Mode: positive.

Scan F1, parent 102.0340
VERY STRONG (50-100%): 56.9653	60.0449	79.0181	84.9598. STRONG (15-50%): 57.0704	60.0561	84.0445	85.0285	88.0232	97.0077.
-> Unknown. It comes off at 1.3 min.

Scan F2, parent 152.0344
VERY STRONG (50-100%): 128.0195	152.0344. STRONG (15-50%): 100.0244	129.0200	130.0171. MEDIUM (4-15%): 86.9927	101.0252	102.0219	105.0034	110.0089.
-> No annotation. It comes off at 1.3 min.

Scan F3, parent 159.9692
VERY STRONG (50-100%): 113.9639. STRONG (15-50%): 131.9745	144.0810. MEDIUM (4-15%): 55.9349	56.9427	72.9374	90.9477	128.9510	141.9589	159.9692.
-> Reads as inorganic or metal-containing ion. It comes off at 1.3 min.

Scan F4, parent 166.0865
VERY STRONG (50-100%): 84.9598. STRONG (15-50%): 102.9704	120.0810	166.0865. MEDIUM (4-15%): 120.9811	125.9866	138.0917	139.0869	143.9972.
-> Peaks explained: 138.0917 C8H12NO+, 120.0810 C8H10N+. Ion formula C9H12NO2+; adduct and structure open. Some main peaks are unassigned, so the spectrum may be mixed. It comes off at 1.3 min.

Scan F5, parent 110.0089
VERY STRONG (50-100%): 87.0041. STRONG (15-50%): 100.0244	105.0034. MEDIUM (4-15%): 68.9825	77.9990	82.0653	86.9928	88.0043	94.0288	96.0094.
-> Likely magnesium adduct ion: MgC3H4NO2+. It comes off at 1.3 min.

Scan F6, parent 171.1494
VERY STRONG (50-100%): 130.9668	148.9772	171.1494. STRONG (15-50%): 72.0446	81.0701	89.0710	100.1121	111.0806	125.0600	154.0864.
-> Tentative composition C9H19N2O+. A better scan would help confirm this. Some main peaks are unassigned, so the spectrum may be mixed. It comes off at 1.3 min.

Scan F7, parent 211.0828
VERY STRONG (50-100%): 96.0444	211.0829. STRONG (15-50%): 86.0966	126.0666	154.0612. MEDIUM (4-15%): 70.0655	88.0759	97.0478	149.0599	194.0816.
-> C8H11N4O3+; most likely C8H10N4O3 as [M+H]+. No structure assigned. A better scan would help confirm this. It comes off at 1.3 min.
Structure candidates for C8H10N4O3 [M+H]+, most likely first: 0.13 1,3,7-trimethyluric acid, Cn1c(=O)c2c(nc(O)n2C)n(C)c1=O | 0.07 1,7,9-trimethyl-3H-purine-2,6,8-trione, Cn1c(=O)[nH]c2c(c1=O)n(C)c(=O)n2C | 0.05 1,3,9-trimethyluric acid, Cn1c(=O)c2[nH]c(=O)n(C)c2n(C)c1=O | 0.75 not listed

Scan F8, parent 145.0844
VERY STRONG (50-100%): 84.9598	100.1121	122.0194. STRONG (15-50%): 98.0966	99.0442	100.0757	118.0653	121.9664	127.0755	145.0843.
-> Small ions: 127.0755 C7H11O2+, 100.0757 C5H10NO+, 99.0442 C5H7O2+. It comes off at 1.4 min.

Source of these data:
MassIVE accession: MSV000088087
